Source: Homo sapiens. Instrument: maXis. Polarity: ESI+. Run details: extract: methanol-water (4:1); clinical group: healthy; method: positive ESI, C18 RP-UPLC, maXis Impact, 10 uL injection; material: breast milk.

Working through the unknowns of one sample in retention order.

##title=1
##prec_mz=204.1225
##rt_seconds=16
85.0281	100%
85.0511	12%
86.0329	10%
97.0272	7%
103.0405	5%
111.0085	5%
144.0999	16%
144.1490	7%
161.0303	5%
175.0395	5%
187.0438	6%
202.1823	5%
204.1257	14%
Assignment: [M]+ of C9H18NO4; best candidate, uncertain: Acetylcarnitine, CC(=O)OC(CC(=O)O)C[N+](C)(C)C. This scan alone may not settle the call.
Ranked candidates for C9H18NO4 [M]+: Acetylcarnitine, CC(=O)OC(CC(=O)O)C[N+](C)(C)C (0.53); none of these (0.47)

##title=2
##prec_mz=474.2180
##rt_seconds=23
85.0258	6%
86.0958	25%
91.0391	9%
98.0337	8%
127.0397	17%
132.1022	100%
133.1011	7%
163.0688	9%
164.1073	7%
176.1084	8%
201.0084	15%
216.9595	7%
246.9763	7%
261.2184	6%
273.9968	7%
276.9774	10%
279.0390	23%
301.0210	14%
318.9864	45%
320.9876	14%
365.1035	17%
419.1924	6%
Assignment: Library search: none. No confident formula. By mass alone: 98.0337 C3H4N3O+, 91.0391 C3H7O3+, 86.0958 C5H12N+. Commonly read as 86.0958 (leucine or isoleucine immonium), though other structures fit.

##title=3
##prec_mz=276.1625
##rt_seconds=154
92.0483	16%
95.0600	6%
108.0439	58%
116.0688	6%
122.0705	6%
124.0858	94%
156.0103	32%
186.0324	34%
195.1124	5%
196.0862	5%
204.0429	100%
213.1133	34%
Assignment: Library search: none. No confident formula.

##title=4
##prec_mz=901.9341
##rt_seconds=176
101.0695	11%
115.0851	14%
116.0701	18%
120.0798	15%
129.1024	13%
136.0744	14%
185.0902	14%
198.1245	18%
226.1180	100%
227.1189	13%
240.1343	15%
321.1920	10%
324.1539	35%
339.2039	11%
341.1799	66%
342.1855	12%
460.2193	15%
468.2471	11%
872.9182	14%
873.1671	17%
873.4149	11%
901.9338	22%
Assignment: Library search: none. No confident formula. By mass alone: 120.0798 C8H10N+, 116.0701 C5H10NO2+, 115.0851 C5H11N2O+. Commonly read as 120.0798 (phenylalanine immonium), though other structures fit.

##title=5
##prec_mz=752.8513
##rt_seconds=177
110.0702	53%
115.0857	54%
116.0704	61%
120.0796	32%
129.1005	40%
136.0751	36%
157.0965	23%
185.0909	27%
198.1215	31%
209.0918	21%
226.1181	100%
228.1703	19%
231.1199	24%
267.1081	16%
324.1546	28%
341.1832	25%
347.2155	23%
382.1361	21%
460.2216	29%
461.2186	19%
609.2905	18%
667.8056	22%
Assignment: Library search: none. No confident formula. By mass alone: 116.0704 C5H10NO2+, 115.0857 C5H11N2O+, 110.0702 C5H8N3+. Commonly read as 110.0702 (histidine immonium), though other structures fit.

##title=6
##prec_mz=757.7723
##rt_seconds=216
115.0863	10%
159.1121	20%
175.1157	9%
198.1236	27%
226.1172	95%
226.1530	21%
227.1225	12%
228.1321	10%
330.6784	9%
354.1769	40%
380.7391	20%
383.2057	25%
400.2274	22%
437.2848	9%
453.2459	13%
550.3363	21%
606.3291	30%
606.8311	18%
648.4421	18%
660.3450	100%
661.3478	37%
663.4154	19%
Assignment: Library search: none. No confident formula. By mass alone: 159.1121 C7H15N2O2+, 115.0863 C5H11N2O+.

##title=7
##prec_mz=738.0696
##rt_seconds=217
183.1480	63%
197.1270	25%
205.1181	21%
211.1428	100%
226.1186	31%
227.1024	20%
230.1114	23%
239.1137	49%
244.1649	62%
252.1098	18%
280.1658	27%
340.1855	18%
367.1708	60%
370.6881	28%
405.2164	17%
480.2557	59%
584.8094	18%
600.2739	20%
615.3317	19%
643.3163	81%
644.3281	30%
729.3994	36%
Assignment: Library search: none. No confident formula.

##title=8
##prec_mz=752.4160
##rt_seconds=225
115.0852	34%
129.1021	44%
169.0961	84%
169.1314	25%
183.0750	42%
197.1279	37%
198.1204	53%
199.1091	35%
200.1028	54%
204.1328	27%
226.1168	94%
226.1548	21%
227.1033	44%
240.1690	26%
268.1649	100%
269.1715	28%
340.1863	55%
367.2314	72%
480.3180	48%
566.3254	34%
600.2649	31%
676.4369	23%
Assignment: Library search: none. No confident formula. By mass alone: 129.1021 C6H13N2O+, 115.0852 C5H11N2O+.

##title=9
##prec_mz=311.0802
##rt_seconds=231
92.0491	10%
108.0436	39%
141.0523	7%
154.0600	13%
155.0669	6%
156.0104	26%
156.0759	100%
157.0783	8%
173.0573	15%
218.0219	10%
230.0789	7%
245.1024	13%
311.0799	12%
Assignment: [M+H]+ of C12H14N4O4S, probably Sulfadimethoxine, COc1cc(NS(=O)(=O)c2ccc(N)cc2)nc(OC)n1. Likely class: Benzene and substituted derivatives.
Ranked candidates for C12H14N4O4S [M+H]+: Sulfadimethoxine, COc1cc(NS(=O)(=O)c2ccc(N)cc2)nc(OC)n1 (0.78); sulphamoprine, COc1cc(OC)nc(NS(=O)(=O)c2ccc(N)cc2)n1 (0.09); Sulfadoxine, COc1ncnc(NS(=O)(=O)c2ccc(N)cc2)c1OC (0.05); none of these (0.08)

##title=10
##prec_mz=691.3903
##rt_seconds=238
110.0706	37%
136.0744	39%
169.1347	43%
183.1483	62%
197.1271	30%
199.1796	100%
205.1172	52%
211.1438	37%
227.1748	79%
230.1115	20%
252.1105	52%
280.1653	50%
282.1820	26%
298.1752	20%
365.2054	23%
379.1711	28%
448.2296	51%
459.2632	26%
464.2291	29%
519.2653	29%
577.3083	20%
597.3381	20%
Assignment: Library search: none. No confident formula.

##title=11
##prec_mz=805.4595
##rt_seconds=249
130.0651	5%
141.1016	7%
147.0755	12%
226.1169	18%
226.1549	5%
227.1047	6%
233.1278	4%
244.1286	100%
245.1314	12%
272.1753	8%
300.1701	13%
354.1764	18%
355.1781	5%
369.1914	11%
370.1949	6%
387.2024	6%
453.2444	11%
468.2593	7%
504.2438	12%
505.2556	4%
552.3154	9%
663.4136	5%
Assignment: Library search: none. No confident formula. By mass alone: 147.0755 C5H11N2O3+, 130.0651 C9H8N+.

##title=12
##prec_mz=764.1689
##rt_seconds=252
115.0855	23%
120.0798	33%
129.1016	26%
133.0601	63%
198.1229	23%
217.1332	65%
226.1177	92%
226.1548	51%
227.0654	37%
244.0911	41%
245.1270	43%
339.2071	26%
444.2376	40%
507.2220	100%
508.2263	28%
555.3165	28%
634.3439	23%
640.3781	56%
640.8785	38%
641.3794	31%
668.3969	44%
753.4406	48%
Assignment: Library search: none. No confident formula. By mass alone: 120.0798 C8H10N+, 115.0855 C5H11N2O+. Commonly read as 120.0798 (phenylalanine immonium), though other structures fit.

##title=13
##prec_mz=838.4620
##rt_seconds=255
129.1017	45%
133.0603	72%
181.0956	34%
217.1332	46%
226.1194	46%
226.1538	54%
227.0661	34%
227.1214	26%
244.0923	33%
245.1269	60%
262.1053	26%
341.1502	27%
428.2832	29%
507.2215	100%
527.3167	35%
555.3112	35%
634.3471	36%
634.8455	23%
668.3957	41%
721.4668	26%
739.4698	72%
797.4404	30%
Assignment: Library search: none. No confident formula. By mass alone: 129.1017 C6H13N2O+.

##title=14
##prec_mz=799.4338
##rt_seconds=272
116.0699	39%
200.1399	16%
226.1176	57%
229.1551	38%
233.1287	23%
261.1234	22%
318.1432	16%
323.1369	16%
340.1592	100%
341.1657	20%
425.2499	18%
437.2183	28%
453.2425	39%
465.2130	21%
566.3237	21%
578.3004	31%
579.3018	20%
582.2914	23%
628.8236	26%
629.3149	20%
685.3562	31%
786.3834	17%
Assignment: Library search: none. No confident formula. By mass alone: 116.0699 C5H10NO2+.

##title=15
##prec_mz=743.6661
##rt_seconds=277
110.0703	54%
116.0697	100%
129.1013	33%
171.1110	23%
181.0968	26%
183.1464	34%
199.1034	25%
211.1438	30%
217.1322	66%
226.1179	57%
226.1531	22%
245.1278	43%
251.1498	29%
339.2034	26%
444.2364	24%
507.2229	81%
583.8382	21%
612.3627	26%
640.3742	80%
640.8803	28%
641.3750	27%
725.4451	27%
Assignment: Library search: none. No confident formula. By mass alone: 116.0697 C5H10NO2+, 110.0703 C5H8N3+. Commonly read as 110.0703 (histidine immonium), though other structures fit.

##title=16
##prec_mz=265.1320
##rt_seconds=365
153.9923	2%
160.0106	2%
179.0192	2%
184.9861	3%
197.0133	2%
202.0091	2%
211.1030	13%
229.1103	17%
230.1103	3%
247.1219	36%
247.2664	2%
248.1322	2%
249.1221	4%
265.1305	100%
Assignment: Tentative composition C17H17N2O+. This scan alone may not settle the call.

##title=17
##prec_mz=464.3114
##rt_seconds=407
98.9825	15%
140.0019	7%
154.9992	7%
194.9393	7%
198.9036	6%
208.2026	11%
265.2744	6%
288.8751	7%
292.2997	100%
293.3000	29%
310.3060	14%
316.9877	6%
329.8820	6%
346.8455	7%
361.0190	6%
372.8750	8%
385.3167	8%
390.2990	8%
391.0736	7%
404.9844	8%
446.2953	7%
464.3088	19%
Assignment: Tentatively the lipid LPE O-18:2 (C23H46NO6P, [M+H]+).

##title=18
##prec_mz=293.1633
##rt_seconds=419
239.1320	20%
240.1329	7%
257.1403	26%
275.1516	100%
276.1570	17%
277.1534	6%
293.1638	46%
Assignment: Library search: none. Candidate ion formulas, none certain: C11H25N4O3S+ 0.35. Neutral losses: H2O to 275.1516, 2 H2O to 257.1403.

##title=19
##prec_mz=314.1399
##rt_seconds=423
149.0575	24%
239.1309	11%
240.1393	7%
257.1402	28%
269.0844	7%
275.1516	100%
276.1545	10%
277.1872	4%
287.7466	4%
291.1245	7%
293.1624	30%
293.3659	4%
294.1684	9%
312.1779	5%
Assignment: Tentative composition C18H20NO4+. This scan alone may not settle the call. Much of the strong signal is not assigned to this ion.

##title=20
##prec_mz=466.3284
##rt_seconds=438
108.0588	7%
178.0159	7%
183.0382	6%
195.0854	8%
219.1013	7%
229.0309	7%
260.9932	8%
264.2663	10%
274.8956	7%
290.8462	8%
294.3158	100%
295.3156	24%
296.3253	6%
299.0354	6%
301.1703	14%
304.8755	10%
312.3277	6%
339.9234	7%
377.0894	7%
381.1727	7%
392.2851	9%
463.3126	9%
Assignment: Composition C23H49NO6P+; not identified further.

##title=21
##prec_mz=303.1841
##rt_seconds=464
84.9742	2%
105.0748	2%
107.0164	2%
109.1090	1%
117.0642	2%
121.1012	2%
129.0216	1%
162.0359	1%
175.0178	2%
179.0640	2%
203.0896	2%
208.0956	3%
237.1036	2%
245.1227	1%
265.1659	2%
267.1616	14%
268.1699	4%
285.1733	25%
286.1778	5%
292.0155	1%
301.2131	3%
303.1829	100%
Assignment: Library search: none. No confident formula. Neutral losses: H2O to 285.1733, 2 H2O to 267.1616. By mass alone: 121.1012 C9H13+.

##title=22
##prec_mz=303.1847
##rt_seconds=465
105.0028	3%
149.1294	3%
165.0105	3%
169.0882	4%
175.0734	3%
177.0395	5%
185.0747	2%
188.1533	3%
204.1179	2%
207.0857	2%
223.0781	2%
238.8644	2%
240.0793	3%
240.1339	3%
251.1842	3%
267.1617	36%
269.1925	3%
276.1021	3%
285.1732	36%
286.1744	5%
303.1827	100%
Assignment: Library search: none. No confident formula. Neutral losses: H2O to 285.1732, 2 H2O to 267.1617.
